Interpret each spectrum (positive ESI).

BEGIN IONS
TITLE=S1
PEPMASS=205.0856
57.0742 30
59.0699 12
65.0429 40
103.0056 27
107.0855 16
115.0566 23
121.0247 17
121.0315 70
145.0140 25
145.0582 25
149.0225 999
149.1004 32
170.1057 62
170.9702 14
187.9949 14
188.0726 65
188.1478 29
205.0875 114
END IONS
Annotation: [M+H-H2O]+ of C12H14O4, probably Monobutyl phthalate, CCCCOC(=O)c1ccccc1C(=O)O. Class: Benzene and substituted derivatives. A better scan would help confirm this. Observed at 64 s.
Structure candidates for C12H14O4 [M+H-H2O]+, most likely first: Monobutyl phthalate, CCCCOC(=O)c1ccccc1C(=O)O, p=0.74; none of these, p=0.26
Assigned peaks: 149.0225 = C8H5O3+ (piece *C(=O)c1ccccc1C(=O)O); 205.0875 = C12H13O3+ precursor

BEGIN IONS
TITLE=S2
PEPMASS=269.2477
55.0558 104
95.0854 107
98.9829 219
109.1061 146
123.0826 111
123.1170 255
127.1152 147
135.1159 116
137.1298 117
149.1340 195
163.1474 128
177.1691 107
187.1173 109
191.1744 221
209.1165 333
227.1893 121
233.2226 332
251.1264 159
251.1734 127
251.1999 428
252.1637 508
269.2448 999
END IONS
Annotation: Ion formula probably C17H33O2+. Observed at 64 s.

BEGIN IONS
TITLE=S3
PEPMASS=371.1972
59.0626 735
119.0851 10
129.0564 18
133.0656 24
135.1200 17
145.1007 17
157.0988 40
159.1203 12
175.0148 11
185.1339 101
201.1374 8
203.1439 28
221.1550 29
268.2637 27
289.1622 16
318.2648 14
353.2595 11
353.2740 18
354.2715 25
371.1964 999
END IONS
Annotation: Composition C21H27N2O4+; not identified further. Another ion of the same compound would help confirm this. Observed at 65 s.

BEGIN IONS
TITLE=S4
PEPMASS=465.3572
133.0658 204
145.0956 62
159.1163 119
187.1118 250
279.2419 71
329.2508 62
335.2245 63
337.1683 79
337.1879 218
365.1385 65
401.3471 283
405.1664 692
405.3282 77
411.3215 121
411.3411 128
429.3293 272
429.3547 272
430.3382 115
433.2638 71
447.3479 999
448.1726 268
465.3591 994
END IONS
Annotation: Composition C28H49O5+; not identified further. Observed at 65 s.

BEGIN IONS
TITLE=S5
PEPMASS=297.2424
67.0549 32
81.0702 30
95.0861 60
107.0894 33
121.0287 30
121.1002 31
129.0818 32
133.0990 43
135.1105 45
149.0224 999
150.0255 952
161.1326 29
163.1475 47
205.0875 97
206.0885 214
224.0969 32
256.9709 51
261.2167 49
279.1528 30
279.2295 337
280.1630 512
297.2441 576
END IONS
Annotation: Neutral losses: H2O to 279.2295. By mass alone: 95.0861 C7H11+. No confident formula. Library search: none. Observed at 66 s.

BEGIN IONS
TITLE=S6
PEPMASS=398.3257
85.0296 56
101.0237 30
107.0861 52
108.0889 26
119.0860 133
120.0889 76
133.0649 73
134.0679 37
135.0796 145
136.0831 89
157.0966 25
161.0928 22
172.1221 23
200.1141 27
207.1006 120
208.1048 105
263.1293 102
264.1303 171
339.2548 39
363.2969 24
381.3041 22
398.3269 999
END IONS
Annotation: Ion formula probably C23H44NO4+. Observed at 67 s.

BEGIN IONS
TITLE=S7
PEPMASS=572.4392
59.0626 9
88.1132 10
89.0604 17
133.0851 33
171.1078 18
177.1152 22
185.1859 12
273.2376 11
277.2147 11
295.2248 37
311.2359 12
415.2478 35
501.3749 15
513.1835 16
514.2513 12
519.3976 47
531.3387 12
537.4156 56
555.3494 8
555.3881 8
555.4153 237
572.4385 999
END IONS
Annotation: Ion formula probably C28H62NO10+. A better scan would help confirm this. Observed at 68 s.

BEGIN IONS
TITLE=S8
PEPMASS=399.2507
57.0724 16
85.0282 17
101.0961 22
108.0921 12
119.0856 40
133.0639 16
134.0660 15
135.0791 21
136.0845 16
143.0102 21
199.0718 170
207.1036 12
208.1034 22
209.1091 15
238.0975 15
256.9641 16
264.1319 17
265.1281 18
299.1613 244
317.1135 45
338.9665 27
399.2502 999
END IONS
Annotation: [M+H]+ of C18H39O7P; best candidate, uncertain: Tri(butoxyethyl)phosphate, CCCCOCCOP(=O)(OCCOCCCC)OCCOCCCC. Observed at 69 s.
Structure candidates for C18H39O7P [M+H]+, most likely first: Tri(butoxyethyl)phosphate, CCCCOCCOP(=O)(OCCOCCCC)OCCOCCCC, p=0.69; tris[1-(2-methylpropoxy)ethyl] phosphate, CC(C)COC(C)OP(=O)(OC(C)OCC(C)C)OC(C)OCC(C)C, p=0.07; none of these, p=0.24
Assigned peaks: 85.0282 = C4H5O2+; 101.0961 = C6H13O+; 119.0856 = C9H11+; 133.0639 = C9H9O+; 135.0791 = C9H11O+; 143.0102 = C2H8O5P+; 199.0718 = C6H16O5P+; 299.1613 = C12H28O6P+ (loss of C6H12O); 399.2502 = C18H40O7P+ precursor

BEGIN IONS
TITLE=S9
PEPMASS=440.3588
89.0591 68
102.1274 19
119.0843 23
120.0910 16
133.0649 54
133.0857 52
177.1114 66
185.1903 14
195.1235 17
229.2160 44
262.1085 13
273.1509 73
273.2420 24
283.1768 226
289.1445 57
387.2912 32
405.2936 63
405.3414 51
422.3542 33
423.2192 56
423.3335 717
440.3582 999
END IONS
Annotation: Tentatively CCCCCCCCCCOCCOCCOCCOCCOCCOCCO or a related isomer (C22H46O7, [M+NH4]+). Observed at 69 s.
Structure candidates for C22H46O7 [M+NH4]+, most likely first: CCCCCCCCCCOCCOCCOCCOCCOCCOCCO, p=0.57; CC(C)CCCCCCCOCCOCCOCCOCCOCCOCCO, p=0.05; CCCCCC(CCC)COCCOCCOCCOCCOCCOCCO, p=0.03; none of these, p=0.35
Assigned peaks: 89.0591 = C4H9O2+; 133.0649 = C9H9O+; 133.0857 = C6H13O3+; 177.1114 = C8H17O4+; 229.2160 = C14H29O2+; 423.3335 = C22H47O7+ (loss of NH3); 440.3582 = C22H50NO7+ precursor

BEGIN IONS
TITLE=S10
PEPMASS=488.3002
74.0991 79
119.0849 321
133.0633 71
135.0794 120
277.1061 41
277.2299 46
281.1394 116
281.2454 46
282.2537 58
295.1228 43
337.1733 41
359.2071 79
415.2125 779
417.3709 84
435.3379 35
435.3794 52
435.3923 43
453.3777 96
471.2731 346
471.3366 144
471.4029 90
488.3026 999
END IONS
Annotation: Neutral losses: NH3 to 471.2731. Candidate ion formulas, none certain: C28H42NO6+ 0.63. If right, neutral C28H38O6, [M+NH4]+. Under C28H42NO6+: fragments: 471.2731 C28H39O6+, 415.2125 C24H31O6+, 281.2454 C18H33O2+, 281.1394 C15H21O5+, 277.1061 C15H17O5+, 135.0794 C9H11O+, 133.0633 C9H9O+, 119.0849 C9H11+. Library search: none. Observed at 70 s.

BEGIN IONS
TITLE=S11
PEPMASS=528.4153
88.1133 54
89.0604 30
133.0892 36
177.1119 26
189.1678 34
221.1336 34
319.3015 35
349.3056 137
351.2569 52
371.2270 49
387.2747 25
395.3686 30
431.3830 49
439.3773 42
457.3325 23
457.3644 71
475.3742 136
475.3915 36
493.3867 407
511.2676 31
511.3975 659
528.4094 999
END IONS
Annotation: Ion formula probably C26H58NO9+. A better scan would help confirm this. Observed at 70 s.

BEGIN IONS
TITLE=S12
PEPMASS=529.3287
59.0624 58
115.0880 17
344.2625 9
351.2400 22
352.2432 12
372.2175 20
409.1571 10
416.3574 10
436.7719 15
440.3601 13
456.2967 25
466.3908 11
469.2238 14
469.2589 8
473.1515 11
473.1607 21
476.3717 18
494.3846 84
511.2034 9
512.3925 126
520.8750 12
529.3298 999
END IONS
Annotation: Ion formula probably C30H50KO5+. Another ion of the same compound would help confirm this. Observed at 70 s.

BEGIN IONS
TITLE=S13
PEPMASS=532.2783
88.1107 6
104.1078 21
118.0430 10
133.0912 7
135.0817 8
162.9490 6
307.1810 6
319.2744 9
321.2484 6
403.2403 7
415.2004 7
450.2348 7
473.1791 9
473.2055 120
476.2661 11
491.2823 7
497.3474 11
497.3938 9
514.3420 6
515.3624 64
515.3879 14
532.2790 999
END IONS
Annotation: Neutral losses: C3H9N to 473.2055. By mass alone: 104.1078 C5H14NO+. Possible markers: 104.1078 (choline). No confident formula. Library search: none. Observed at 70 s.

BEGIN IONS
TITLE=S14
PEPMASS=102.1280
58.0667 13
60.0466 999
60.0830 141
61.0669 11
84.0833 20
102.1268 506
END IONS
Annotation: Ion formula probably C6H16N+. Observed at 71 s.

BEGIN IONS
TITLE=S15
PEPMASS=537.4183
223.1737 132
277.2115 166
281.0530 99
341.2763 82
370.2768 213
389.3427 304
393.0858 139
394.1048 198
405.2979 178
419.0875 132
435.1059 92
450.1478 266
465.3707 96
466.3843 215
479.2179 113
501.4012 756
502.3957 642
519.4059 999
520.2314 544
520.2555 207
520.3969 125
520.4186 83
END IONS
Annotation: Neutral losses: H2O to 519.4059. No confident formula. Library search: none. Observed at 73 s.

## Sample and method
Species: Homo sapiens
Study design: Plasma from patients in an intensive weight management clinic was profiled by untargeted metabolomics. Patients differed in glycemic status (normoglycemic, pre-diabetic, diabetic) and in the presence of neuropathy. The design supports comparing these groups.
Material: plasma
Method: reversed-phase LC-MS QTOF positive mode
Neuropathy: Neuropathy
Clinical group: Pre-diabetic
Data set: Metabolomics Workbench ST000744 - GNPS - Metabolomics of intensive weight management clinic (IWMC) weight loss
